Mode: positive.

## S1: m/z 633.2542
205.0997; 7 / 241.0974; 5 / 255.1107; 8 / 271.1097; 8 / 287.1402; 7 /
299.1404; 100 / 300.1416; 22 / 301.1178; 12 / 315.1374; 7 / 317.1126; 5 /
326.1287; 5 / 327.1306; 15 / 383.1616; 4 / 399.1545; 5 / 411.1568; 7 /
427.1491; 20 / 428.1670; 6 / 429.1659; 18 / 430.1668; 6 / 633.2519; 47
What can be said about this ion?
Tentative composition C33H37N4O9+. RT 348 s.
Fragment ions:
- 241.0974 C14H13N2O2+
- 255.1107 C10H15N4O4+
- 271.1097 C15H15N2O3+
- 287.1402 C16H19N2O3+
- 299.1404 C17H19N2O3+
- 301.1178 C16H17N2O4+
- 326.1287 C21H16N3O+
- 327.1306 C13H19N4O6+
- 383.1616 C21H23N2O5+
- 411.1568 C22H23N2O6+
- 633.2519 C33H37N4O9+ (precursor)

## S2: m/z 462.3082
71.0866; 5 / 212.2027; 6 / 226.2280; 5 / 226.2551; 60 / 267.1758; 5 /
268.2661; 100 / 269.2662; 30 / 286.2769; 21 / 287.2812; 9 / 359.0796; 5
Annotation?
Precursor loses C6H8O6 to 286.2769. By mass alone: 71.0866 C5H11+. RT 341 s.

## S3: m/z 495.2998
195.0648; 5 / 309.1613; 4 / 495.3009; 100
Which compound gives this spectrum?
Ion formula C29H45NaO3P+; adduct and structure open. This ion alone may not settle the call. RT 585 s.

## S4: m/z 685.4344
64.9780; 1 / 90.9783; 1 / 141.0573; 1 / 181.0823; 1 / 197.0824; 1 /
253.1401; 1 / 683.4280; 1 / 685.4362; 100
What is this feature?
Ion formula C42H63NaO4P+; adduct and structure open. This ion alone may not settle the call. RT 698 s.

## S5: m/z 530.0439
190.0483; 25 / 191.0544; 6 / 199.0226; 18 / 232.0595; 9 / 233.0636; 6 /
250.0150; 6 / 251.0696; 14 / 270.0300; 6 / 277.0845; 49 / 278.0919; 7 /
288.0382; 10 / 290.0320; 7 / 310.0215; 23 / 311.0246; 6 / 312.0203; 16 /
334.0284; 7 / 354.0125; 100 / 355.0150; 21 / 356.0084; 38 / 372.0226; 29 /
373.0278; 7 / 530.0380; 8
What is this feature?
Ion C20H17ClF3NNaO9+, likely [M+Na]+ of C20H17ClF3NO9; structure open. RT 324 s.
Ranked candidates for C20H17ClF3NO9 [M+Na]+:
- O=C1Nc2c(OC3OC(C(=O)O)C(O)C(O)C3O)cc(Cl)cc2C(C#CC2CC2)(C(F)(F)F)O1, p=0.27
- O=C(OC1OC(C(=O)O)C(O)C(O)C1O)c1ccccc1Nc1ccc(O)c(Cl)c1C(F)(F)F (in silico), p=0.03
- not listed, p=0.70
Fragment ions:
- 354.0125 C14H9ClF3NNaO3+

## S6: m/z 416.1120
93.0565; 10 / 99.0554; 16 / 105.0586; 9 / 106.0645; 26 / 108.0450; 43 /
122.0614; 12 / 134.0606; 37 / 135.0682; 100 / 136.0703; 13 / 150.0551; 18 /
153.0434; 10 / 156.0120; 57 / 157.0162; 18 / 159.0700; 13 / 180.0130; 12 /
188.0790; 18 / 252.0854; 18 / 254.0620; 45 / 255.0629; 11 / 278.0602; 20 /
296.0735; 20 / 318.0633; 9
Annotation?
[M+H]+ of C16H21N3O8S; best candidate, uncertain: Cc1cc(NS(=O)(=O)c2ccc(NC3OC(CO)C(O)C(O)C3O)cc2)no1. Likely class: Benzene and substituted derivatives. RT 184 s.
Ranked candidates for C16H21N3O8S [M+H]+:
- Cc1cc(NS(=O)(=O)c2ccc(NC3OC(CO)C(O)C(O)C3O)cc2)no1, p=0.60
- not listed, p=0.40
Fragment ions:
- 99.0554 C4H7N2O+
- 106.0645 C7H8N+
- 108.0450 C6H6NO+
- 122.0614 C7H8NO+
- 134.0606 C8H8NO+
- 135.0682 C8H9NO+•
- 150.0551 C8H8NO2+
- 156.0120 C6H6NO2S+
- 180.0130 C8H6NO2S+
- 278.0602 C12H12N3O3S+
- 296.0735 C14H16O5S+•

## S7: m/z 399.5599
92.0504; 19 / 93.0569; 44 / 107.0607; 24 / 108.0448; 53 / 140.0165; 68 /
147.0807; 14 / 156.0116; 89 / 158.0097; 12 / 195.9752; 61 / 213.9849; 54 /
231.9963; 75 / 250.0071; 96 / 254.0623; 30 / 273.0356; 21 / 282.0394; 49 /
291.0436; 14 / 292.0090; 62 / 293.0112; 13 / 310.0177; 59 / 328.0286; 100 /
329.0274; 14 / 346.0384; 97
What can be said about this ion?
By mass alone: 92.0504 C6H6N+. RT 229 s.

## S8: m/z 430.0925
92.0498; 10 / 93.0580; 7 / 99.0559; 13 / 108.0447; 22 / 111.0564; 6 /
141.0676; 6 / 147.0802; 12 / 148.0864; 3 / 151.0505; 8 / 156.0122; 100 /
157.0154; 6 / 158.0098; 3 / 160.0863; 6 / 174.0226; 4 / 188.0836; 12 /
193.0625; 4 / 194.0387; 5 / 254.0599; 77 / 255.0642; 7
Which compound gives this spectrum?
Likely Cc1cc(N(C2OC(C(=O)O)C(O)C(O)C2O)S(=O)(=O)c2ccc(N)cc2)no1 (C16H19N3O9S, [M+H]+). RT 193 s.
Ranked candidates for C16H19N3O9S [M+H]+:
- Cc1cc(N(C2OC(C(=O)O)C(O)C(O)C2O)S(=O)(=O)c2ccc(N)cc2)no1, p=0.72
- Cc1cc(N(C(=O)C2OC(O)C(O)C(O)C2O)S(=O)(=O)c2ccc(N)cc2)no1, p=0.04
- not listed, p=0.24
Fragment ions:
- 92.0498 C6H6N+ (piece *c1ccc(N)cc1)
- 99.0559 C4H7N2O+
- 108.0447 C6H6NO+
- 111.0564 C5H7N2O+
- 147.0802 C10H11O+
- 151.0505 C7H7N2O2+
- 156.0122 C6H6NO2S+ (piece *S(=O)(=O)c1ccc(N)cc1)
- 160.0863 C9H10N3+
- 194.0387 C8H8N3OS+
- 254.0599 C10H12N3O3S+ (piece *N(c1cc(C)on1)S(=O)(=O)c1ccc(N)cc1)

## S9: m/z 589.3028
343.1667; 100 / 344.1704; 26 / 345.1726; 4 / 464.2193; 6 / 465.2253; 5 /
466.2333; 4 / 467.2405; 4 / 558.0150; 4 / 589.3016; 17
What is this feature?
[M+H]+ of C33H40N4O6; best candidate, uncertain: C=CC1=C(C)C(CC2=NC(=Cc3[nH]c(CC4NC(=O)C(C)=C4CC)c(C)c3CCC(=O)O)C(CCC(=O)O)=C2C)NC1=O. Likely class: Tetrapyrroles and derivatives. RT 283 s.
Ranked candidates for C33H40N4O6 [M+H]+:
- C=CC1=C(C)C(CC2=NC(=Cc3[nH]c(CC4NC(=O)C(C)=C4CC)c(C)c3CCC(=O)O)C(CCC(=O)O)=C2C)NC1=O, p=0.54
- not listed, p=0.46
Fragment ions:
- 343.1667 C19H23N2O4+
- 464.2193 C26H30N3O5+
- 465.2253 C28H33O6+
- 466.2333 C26H32N3O5+
- 589.3016 C33H41N4O6+ (precursor)

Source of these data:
Source: Homo sapiens
Mass spectrometer: maXis
Study design: Human plasma from a cohort with HIV, AIDS and depression, plus healthy participants, was profiled to test a low-biomass untargeted metabolomics protocol. Groups are defined by health status, and extraction blanks are included.
Sample: method: C18 reverse phase, positive ESI, Bruker maXis Impact HD; clinical group: AIDS; material: blood plasma; extract: ethanol-water (9:1)
Study: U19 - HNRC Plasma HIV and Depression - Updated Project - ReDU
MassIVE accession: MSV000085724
